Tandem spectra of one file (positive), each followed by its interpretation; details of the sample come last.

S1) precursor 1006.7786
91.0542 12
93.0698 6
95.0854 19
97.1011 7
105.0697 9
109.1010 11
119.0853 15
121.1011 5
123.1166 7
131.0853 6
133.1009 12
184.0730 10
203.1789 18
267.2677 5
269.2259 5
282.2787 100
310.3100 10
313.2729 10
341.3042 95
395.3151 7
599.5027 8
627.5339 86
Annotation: Tentative composition C59H109NO9P+. Observed at 64.8 min.
Annotated peaks: 91.0542 C7H7+; 93.0698 C7H9+; 95.0854 C7H11+; 97.1011 C7H13+; 105.0697 C8H9+; 109.1010 C8H13+; 119.0853 C9H11+; 121.1011 C9H13+; 123.1166 C9H15+; 131.0853 C10H11+; 133.1009 C10H13+; 184.0730 C5H15NO4P+; 203.1789 C15H23+; 267.2677 C18H35O+; 269.2259 C20H29+; 282.2787 C18H36NO+; 310.3100 C20H40NO+; 313.2729 C19H37O3+; 341.3042 C21H41O3+; 395.3151 C24H43O4+; 599.5027 C39H67O4+; 627.5339 C41H71O4+
Candidates for C59H108NO9P [M+H]+, with the chance of each: CCCCCC=CCC=CCC=CCC=CCCCC(=O)OC(COC(=O)CCCCCCCCCCCCCCCCC)COP(=O)(O)OCCNC(=O)CCCCCCCCCCCCCCC, p=0.25; CCCCCC=CCC=CCC=CCC=CCCCC(=O)OCC(COP(=O)(O)OCCNC(=O)CCCCCCCCCCCCCCC)OC(=O)CCCCCCCCCCCCCCCCC, p=0.20; not listed, p=0.55

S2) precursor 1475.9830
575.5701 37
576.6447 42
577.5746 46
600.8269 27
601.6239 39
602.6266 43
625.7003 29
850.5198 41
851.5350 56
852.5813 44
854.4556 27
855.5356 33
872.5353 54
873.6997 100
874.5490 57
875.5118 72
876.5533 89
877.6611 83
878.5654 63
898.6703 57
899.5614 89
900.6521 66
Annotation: Tentative composition C81H144NaO17P2+. The selected precursor is its M+2 isotope peak. Observed at 65.1 min.

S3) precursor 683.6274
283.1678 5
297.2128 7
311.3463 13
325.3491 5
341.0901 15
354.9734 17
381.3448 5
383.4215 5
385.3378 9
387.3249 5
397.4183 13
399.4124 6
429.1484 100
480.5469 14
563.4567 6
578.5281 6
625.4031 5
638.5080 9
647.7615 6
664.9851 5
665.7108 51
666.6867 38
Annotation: Tentative composition C41H83N2O5+. Another ion of the same compound would help confirm this. Much of the strong signal is not assigned to this ion. Observed at 65.2 min.

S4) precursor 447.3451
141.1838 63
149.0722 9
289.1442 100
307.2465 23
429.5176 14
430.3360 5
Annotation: Tentative composition C28H47O4+. This scan alone may not settle the call. Much of the strong signal is not assigned to this ion. Observed at 64.9 min.

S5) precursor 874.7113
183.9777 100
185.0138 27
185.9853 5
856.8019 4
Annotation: Tentative composition C50H99NO8P+. The selected precursor is its M+2 isotope peak. Observed at 64.8 min.

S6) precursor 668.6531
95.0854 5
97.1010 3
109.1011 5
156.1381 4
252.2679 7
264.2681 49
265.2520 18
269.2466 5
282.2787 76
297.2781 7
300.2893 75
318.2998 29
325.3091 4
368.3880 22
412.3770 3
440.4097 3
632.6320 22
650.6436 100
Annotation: Probably Cer 42:0;O3, C42H85NO4, as [M+H]+. Observed at 64.7 min.
Annotated peaks: 95.0854 C7H11+; 109.1011 C8H13+; 252.2679 C17H34N+; 264.2681 C18H34N+; 265.2520 C18H33O+; 269.2466 C17H33O2+; 282.2787 C18H36NO+; 297.2781 C19H37O2+; 300.2893 C18H38NO2+; 318.2998 C18H40NO3+; 325.3091 C21H41O2+; 368.3880 C24H50NO+; 632.6320 C42H82NO2+ (loss of 2 H2O); 650.6436 C42H84NO3+ (loss of H2O)

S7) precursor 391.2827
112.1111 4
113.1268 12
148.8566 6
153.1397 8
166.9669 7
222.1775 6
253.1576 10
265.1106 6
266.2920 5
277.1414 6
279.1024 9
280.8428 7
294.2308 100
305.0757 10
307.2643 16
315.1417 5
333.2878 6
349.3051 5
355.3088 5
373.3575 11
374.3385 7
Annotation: Tentative composition C24H39O4+. This scan alone may not settle the call. Much of the strong signal is not assigned to this ion. Observed at 64.9 min.

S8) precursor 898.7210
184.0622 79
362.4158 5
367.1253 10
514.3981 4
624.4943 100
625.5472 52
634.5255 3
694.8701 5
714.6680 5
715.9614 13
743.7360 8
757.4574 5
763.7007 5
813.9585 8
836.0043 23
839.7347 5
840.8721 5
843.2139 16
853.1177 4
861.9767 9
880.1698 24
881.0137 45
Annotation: Tentative composition C52H101NO8P+. This scan alone may not settle the call. Observed at 64.8 min.

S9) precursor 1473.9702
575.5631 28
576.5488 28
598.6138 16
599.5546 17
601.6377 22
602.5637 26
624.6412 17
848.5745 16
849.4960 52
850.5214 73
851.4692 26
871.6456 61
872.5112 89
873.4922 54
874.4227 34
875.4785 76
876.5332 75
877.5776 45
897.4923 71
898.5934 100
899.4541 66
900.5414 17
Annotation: Tentative composition C81H144NaO17P2+. This scan alone may not settle the call. Much of the strong signal is not assigned to this ion. Observed at 64.8 min.

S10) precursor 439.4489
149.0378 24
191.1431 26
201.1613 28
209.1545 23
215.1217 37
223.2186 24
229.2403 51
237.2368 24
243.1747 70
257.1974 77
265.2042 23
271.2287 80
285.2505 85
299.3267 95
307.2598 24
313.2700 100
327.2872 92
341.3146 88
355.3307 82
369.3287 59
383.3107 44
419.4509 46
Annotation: Ion formula C29H59O2+; adduct and structure open. This scan alone may not settle the call. Much of the strong signal is not assigned to this ion. Observed at 64.9 min.

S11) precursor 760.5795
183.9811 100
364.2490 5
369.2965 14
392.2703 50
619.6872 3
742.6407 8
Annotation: Tentative composition C42H83NO8P+. This scan alone may not settle the call. Observed at 65.3 min.

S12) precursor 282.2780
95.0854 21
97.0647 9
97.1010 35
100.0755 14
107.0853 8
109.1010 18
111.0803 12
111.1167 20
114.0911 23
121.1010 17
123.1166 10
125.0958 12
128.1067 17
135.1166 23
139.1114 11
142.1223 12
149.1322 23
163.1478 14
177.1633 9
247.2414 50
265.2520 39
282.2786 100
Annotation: A weak lead: FA 18:1 amide, C18H35NO, [M+H]+. Observed at 65.0 min.
Annotated peaks: 95.0854 C7H11+; 97.0647 C6H9O+; 97.1010 C7H13+; 100.0755 C5H10NO+; 107.0853 C8H11+; 109.1010 C8H13+; 111.0803 C7H11O+; 111.1167 C8H15+; 114.0911 C6H12NO+; 121.1010 C9H13+; 123.1166 C9H15+; 125.0958 C8H13O+; 128.1067 C7H14NO+; 135.1166 C10H15+; 139.1114 C9H15O+; 142.1223 C8H16NO+; 149.1322 C11H17+; 247.2414 C18H31+ (loss of H2O + NH3); 265.2520 C18H33O+ (loss of NH3); 282.2786 C18H36NO+ (precursor)

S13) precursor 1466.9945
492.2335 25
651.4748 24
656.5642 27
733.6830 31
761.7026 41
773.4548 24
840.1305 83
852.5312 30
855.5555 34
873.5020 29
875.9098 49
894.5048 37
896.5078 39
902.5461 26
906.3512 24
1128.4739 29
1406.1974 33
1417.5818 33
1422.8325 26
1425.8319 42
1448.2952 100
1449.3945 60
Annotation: Tentative composition C81H144NO17P2+. The selected precursor is its M+2 isotope peak. Observed at 64.8 min.

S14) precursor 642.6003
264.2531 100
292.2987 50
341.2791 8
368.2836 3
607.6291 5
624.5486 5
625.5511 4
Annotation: Tentative composition C39H80NO5+. Much of the strong signal is not assigned to this ion. Observed at 65.1 min.

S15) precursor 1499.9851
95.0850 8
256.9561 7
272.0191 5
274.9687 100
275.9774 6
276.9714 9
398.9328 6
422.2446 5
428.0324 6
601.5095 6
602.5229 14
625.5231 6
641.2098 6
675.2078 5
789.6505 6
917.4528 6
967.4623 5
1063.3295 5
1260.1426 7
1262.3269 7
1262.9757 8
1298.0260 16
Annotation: Tentative composition C83H146NaO17P2+. This scan alone may not settle the call. Observed at 65.0 min.
Annotated peaks: 95.0850 C7H11+; 274.9687 C3H10NaO9P2+; 398.9328 C4H10NaO16P2+

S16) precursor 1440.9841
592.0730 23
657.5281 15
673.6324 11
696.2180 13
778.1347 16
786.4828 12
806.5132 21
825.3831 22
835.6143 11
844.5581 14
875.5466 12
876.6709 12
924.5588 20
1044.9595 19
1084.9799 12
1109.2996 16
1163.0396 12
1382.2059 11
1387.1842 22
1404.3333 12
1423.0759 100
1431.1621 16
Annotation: Tentative composition C79H144NO17P2+. Much of the strong signal is not assigned to this ion. Observed at 64.7 min.

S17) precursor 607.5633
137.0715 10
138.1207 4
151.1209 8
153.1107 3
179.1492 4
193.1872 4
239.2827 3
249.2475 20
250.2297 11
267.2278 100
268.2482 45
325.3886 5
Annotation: Ion formula C39H75O4+; adduct and structure open. This scan alone may not settle the call. Observed at 65.2 min.

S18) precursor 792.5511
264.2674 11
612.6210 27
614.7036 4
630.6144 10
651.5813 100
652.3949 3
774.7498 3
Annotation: Ion formula C45H79NO8P+; adduct and structure open. This scan alone may not settle the call. Observed at 65.1 min.

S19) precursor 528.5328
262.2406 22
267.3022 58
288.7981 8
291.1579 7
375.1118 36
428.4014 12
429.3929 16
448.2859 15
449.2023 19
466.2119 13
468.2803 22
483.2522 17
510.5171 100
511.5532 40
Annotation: Tentative composition C33H70NO3+. Another ion of the same compound would help confirm this. Observed at 64.9 min.

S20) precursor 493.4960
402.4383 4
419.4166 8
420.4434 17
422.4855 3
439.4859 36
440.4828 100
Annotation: Tentative composition C33H65O2+. Another ion of the same compound would help confirm this. Much of the strong signal is not assigned to this ion. Observed at 64.9 min.

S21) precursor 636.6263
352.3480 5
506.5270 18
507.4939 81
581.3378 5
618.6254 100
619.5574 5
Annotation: Tentative composition C41H82NO3+. Much of the strong signal is not assigned to this ion. Observed at 64.7 min.

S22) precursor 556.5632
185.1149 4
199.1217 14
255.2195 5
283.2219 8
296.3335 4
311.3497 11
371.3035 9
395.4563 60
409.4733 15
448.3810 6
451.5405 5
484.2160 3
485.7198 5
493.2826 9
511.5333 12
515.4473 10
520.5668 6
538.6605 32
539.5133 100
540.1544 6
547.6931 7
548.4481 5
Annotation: Tentative composition C35H74NO3+. This scan alone may not settle the call. Much of the strong signal is not assigned to this ion. Observed at 64.9 min.

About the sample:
Source: Mus musculus
Mass spectrometer: LTQ Orbitrap Velos
Preparation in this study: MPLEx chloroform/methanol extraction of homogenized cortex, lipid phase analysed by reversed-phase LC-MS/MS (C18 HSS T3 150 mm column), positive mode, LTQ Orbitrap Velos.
Strain: C57BL/6J
Method: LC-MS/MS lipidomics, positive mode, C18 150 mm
Extract: MPLEx chloroform/methanol, lipid phase
Time: 2 days
Material: brain cortex
Treatment: mock (PBS)
Dataset: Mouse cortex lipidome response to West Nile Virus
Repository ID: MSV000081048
